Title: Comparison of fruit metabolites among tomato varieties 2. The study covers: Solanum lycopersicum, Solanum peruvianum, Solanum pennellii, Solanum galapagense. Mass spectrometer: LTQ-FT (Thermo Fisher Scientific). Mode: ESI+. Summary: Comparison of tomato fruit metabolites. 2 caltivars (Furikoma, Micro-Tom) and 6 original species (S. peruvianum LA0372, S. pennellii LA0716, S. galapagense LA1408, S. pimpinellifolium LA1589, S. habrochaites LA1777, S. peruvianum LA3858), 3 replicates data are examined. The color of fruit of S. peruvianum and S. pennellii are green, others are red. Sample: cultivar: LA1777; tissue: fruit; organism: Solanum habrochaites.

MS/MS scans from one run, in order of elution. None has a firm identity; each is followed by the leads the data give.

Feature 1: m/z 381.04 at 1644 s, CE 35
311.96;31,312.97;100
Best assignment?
Likely inorganic or metal-containing ion. This scan alone may not settle the call.

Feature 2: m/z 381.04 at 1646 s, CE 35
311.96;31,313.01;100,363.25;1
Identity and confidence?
Likely inorganic or metal-containing ion. This scan alone may not settle the call.

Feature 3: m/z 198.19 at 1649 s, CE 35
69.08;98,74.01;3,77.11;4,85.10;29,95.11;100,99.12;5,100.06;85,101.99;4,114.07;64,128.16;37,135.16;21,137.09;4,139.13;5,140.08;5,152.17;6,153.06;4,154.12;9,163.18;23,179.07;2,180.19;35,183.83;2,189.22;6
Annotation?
Ion formula probably C12H24NO+. This scan alone may not settle the call.

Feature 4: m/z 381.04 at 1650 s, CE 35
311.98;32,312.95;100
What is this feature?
Likely inorganic or metal-containing ion. This scan alone may not settle the call.

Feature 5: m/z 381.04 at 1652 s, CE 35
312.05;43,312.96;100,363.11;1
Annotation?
Likely inorganic or metal-containing ion. This scan alone may not settle the call.

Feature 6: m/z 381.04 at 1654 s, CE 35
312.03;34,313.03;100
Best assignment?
Likely inorganic or metal-containing ion. This scan alone may not settle the call.

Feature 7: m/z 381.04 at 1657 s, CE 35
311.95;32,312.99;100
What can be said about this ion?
Likely inorganic or metal-containing ion. This scan alone may not settle the call.

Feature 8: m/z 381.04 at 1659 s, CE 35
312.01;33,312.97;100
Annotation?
Likely inorganic or metal-containing ion. This scan alone may not settle the call.

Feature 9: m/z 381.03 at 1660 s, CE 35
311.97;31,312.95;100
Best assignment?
Likely inorganic or metal-containing ion. This scan alone may not settle the call.

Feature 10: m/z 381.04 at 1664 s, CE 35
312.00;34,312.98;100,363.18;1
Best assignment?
Likely inorganic or metal-containing ion. This scan alone may not settle the call.

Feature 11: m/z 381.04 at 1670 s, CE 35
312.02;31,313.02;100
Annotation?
Likely inorganic or metal-containing ion. This scan alone may not settle the call.

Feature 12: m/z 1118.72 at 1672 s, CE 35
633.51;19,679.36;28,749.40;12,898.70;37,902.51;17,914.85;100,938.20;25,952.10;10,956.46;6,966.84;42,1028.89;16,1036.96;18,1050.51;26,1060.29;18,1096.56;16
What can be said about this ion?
Ion formula probably C60H96N9O11+. Another ion of the same compound would help confirm this.

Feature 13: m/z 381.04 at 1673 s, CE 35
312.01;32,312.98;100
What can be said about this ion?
Likely inorganic or metal-containing ion. This scan alone may not settle the call.

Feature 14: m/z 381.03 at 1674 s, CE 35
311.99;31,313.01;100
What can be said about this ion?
Likely inorganic or metal-containing ion. This scan alone may not settle the call.

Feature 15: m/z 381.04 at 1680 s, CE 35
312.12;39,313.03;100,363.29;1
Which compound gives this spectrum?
Likely inorganic or metal-containing ion. This scan alone may not settle the call.

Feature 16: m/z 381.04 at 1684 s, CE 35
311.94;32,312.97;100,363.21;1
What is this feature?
Likely inorganic or metal-containing ion. This scan alone may not settle the call.

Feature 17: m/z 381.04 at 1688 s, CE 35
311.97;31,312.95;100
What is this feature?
Likely inorganic or metal-containing ion. This scan alone may not settle the call.

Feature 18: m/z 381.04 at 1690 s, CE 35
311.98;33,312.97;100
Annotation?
Likely inorganic or metal-containing ion. This scan alone may not settle the call.

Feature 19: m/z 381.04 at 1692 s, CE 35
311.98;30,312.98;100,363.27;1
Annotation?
Likely inorganic or metal-containing ion. This scan alone may not settle the call.

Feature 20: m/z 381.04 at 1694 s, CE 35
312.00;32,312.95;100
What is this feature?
Likely inorganic or metal-containing ion. This scan alone may not settle the call.

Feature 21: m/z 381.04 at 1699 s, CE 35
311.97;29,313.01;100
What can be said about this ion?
Likely inorganic or metal-containing ion. This scan alone may not settle the call.

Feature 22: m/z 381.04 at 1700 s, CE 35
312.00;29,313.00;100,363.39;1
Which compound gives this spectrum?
Likely inorganic or metal-containing ion. This scan alone may not settle the call.
